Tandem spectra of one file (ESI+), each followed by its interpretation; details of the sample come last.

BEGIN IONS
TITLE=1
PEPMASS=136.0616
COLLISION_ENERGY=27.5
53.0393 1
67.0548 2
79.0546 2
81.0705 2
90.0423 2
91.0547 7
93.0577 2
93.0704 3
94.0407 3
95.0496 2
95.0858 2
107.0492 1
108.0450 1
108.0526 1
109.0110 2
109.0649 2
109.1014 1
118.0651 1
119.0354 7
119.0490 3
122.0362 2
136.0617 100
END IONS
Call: Ion formula probably C5H6N5+.

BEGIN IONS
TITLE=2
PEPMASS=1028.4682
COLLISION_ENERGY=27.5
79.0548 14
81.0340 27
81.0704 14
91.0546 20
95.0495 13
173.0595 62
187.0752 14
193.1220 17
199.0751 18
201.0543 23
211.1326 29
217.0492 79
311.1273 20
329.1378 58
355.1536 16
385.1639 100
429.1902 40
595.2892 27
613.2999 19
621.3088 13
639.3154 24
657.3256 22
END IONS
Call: Fragments with one fitting formula: 95.0495 C6H7O+, 91.0546 C7H7+, 81.0704 C6H9+, 81.0340 C5H5O+, 79.0548 C6H7+. Commonly read as 91.0546 (benzyl or tropylium), though other structures fit.

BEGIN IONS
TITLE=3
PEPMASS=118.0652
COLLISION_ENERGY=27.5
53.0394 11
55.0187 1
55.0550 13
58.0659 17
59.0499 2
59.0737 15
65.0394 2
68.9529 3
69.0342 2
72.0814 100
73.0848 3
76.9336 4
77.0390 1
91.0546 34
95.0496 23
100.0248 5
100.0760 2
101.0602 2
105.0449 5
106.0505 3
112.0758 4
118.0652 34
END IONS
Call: Ion formula probably C8H8N+.

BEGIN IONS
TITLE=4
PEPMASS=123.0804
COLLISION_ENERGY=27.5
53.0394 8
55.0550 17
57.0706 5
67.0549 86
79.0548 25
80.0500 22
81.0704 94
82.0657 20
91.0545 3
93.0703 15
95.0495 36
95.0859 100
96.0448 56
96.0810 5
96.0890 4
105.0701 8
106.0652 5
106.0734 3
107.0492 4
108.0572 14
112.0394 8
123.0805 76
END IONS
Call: Ion C8H11O+, likely [M+H]+ of C8H10O; structure open.
Annotated peaks: m/z 123.0805 precursor; m/z 108.0572 C7H8O+•; m/z 105.0701 C8H9+ (H2O lost); m/z 95.0859 C7H11+ (CO lost); m/z 95.0495 C6H7O+ (C2H4 lost); m/z 93.0703 C7H9+ (CH2O lost); m/z 81.0704 C6H9+ (C2H2O lost); m/z 79.0548 C6H7+ (C2H4O lost); m/z 67.0549 C5H7+ (C3H4O lost); m/z 57.0706 C4H9+ (C4H2O lost); m/z 55.0550 C4H7+ (C4H4O lost); m/z 53.0394 C4H5+ (C4H6O lost)
Possible structures for C8H10O [M+H]+ (probability): 4-Ethylphenol, CCc1ccc(O)cc1: 6%; 2-Phenylethanol, OCCc1ccccc1: 3%; 2-Ethylphenol, CCc1ccccc1O: 3%; not listed: 88%

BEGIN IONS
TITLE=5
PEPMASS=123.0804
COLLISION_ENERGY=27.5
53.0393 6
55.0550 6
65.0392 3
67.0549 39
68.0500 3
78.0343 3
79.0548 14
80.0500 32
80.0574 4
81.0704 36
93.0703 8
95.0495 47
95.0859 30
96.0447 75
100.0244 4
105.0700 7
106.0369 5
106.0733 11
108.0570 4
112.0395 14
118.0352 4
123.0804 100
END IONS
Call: Ion C8H11O+, likely [M+H]+ of C8H10O; structure open.
Annotated peaks: m/z 123.0804 precursor; m/z 105.0700 C8H9+ (H2O lost); m/z 95.0859 C7H11+ (CO lost); m/z 95.0495 C6H7O+ (C2H4 lost); m/z 93.0703 C7H9+ (CH2O lost); m/z 81.0704 C6H9+ (C2H2O lost); m/z 79.0548 C6H7+ (C2H4O lost); m/z 67.0549 C5H7+ (C3H4O lost); m/z 55.0550 C4H7+ (C4H4O lost); m/z 53.0393 C4H5+ (C4H6O lost)
Possible structures for C8H10O [M+H]+ (probability): 4-Ethylphenol, CCc1ccc(O)cc1: 6%; 2-Phenylethanol, OCCc1ccccc1: 3%; 2-Ethylphenol, CCc1ccccc1O: 3%; not listed: 88%

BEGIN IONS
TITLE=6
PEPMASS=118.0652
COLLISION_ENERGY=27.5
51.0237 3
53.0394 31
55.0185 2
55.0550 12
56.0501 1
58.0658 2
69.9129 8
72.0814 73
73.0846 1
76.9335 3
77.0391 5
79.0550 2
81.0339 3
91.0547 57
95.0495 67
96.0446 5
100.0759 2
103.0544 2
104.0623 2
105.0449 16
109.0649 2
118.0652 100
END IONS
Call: Ion formula probably C8H8N+.

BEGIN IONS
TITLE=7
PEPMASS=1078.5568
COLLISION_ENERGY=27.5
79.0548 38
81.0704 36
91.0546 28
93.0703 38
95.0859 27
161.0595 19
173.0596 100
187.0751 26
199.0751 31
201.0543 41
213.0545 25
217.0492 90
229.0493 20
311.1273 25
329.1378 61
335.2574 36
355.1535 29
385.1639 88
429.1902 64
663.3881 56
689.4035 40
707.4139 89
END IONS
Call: Fragments with one fitting formula: 95.0859 C7H11+, 93.0703 C7H9+, 91.0546 C7H7+, 81.0704 C6H9+, 79.0548 C6H7+. Commonly read as 91.0546 (benzyl or tropylium), though other structures fit.

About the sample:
Source given for the study: Houttuynia cordata
Mass spectrometer: Q Exactive
Title: Reference metabolome of Houttuynia cordata, several tissues, redundant spectra removed
